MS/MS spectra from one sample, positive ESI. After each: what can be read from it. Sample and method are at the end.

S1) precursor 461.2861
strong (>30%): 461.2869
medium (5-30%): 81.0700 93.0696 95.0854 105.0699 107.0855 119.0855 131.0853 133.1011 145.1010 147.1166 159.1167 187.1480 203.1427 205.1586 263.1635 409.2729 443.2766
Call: Precursor loses H2O to 443.2766. Low-mass fragments fit 159.1167 C12H15+, 147.1166 C11H15+, 145.1010 C11H13+, 133.1011 C10H13+, 131.0853 C10H11+, 119.0855 C9H11+, 107.0855 C8H11+, 105.0699 C8H9+, 95.0854 C7H11+, 93.0696 C7H9+, 81.0700 C6H9+. RT = 306 s

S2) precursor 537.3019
strong (>30%): 519.2922 [C27H44NaO8+ loss of H2O] 537.3033 [C27H46NaO9+ precursor]
medium (5-30%): 81.0699 [C6H9+] 83.0492 [C5H7O+] 93.0698 [C7H9+] 95.0855 [C7H11+] 105.0698 [C8H9+] 107.0855 [C8H11+] 119.0854 [C9H11+] 121.1011 [C9H13+] 131.0854 [C10H11+] 133.1010 [C10H13+] 136.0425 145.1010 [C11H13+] 147.1169 [C11H15+] 159.1169 [C12H15+] 201.1635 [C15H21+] 219.1740 [C15H23O+]
Call: Ion C27H46NaO9+, likely [M+Na]+ of C27H46O9; structure open. This ion alone may not settle the call. RT = 306 s

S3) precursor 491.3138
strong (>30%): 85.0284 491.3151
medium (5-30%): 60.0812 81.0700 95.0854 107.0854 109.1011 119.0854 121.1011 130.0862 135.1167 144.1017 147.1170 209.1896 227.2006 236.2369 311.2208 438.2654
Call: Candidate ion formulas, none certain: C24H47N2O6S+ (score 0.26, explains 100%). Low-mass fragments fit 147.1170 C11H15+, 144.1017 C7H14NO2+, 135.1167 C10H15+, 130.0862 C6H12NO2+, 121.1011 C9H13+, 119.0854 C9H11+, 109.1011 C8H13+, 107.0854 C8H11+, 95.0854 C7H11+, 85.0284 C4H5O2+, 81.0700 C6H9+, 60.0812 C3H10N+. RT = 308 s

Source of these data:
Sample origin: Homo sapiens
MS platform: Q Exactive
Study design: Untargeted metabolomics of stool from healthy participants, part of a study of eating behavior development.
Material: stool
Method: C18 RP-UHPLC, Q Exactive, positive mode
Extract: ethanol-water (9:1)
Clinical group: healthy
Title: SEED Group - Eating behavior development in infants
